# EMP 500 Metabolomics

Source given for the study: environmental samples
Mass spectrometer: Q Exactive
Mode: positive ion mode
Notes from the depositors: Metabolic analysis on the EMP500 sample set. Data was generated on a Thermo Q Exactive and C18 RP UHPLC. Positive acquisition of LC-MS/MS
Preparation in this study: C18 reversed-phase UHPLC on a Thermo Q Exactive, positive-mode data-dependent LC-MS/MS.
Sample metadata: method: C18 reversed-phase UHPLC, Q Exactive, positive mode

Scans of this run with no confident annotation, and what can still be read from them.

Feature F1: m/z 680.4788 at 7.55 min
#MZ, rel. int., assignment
57.0706, 170, C4H9+ (piece *C(C)(C)C)
327.0786, 184, 
383.1407, 425, C22H24O4P+
439.2040, 703, C26H32O4P+
495.2653, 1000, C30H40O4P+
496.2683, 69, 
551.3292, 371, C34H48O4P+
607.3928, 276, C38H56O4P+ (C4H11N lost)
615.1463, 55, 
663.4545, 179, C42H64O4P+ (NH3 lost)
Call: Likely Tris(2,4-di-tert-butylphenyl)phosphate, CC(C)(C)c1ccc(OP(=O)(Oc2ccc(C(C)(C)C)cc2C(C)(C)C)Oc2ccc(C(C)(C)C)cc2C(C)(C)C)c(C(C)(C)C)c1 (C42H63O4P, [M+NH4]+). Likely class: Organic phosphoric acids and derivatives.
Ranked candidates for C42H63O4P [M+NH4]+: 84% Tris(2,4-di-tert-butylphenyl)phosphate, CC(C)(C)c1ccc(OP(=O)(Oc2ccc(C(C)(C)C)cc2C(C)(C)C)Oc2ccc(C(C)(C)C)cc2C(C)(C)C)c(C(C)(C)C)c1; 16% something else

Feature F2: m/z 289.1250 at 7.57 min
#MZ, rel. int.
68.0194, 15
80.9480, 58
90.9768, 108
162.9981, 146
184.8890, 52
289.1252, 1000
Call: Tentative composition C11H22NaO7+. Another ion of the same compound would help confirm this.

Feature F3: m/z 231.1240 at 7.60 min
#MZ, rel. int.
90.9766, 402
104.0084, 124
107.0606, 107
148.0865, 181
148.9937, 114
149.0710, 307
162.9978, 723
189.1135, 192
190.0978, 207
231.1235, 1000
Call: Ion formula C12H15N4O+; adduct and structure open. A better scan would help confirm this.

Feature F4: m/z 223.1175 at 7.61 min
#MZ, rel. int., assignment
73.0286, 1000, C3H5O2+
89.0597, 599, C4H9O2+ (piece *CCOCCO)
113.9639, 48, 
133.0861, 232, 
141.9578, 47, 
159.9689, 54, 
162.9983, 54, 
163.0861, 48, 
164.0826, 175, 
195.1231, 47, C8H19O5+ (CO lost)
Call: Likely 2-[2-[2-(2-hydroxyethoxy)ethoxy]ethoxy]ethyl formate, O=COCCOCCOCCOCCO (C9H18O6, [M+H]+). Likely class: Carboxylic acids and derivatives. A better scan would help confirm this.
Ranked candidates for C9H18O6 [M+H]+: 73% 2-[2-[2-(2-hydroxyethoxy)ethoxy]ethoxy]ethyl formate, O=COCCOCCOCCOCCO; 27% something else

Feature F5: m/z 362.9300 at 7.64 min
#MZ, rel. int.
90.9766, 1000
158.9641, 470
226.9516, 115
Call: Probably not a sample metabolite as such: salt cluster ion, C2H9O10SNa6+.

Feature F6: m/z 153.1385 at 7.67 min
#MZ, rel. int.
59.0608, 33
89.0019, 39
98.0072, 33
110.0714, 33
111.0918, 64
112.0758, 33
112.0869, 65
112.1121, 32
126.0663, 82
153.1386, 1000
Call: Tentative composition C9H17N2+.

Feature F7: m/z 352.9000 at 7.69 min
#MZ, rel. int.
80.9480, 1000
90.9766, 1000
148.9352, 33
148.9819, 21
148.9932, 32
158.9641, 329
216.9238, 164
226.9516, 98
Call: Reads as inorganic or metal-containing ion.

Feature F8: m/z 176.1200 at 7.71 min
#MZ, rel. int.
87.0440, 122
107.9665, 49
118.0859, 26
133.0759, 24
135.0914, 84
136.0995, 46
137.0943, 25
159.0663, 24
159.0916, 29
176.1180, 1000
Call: Tentative composition C10H14N3+.
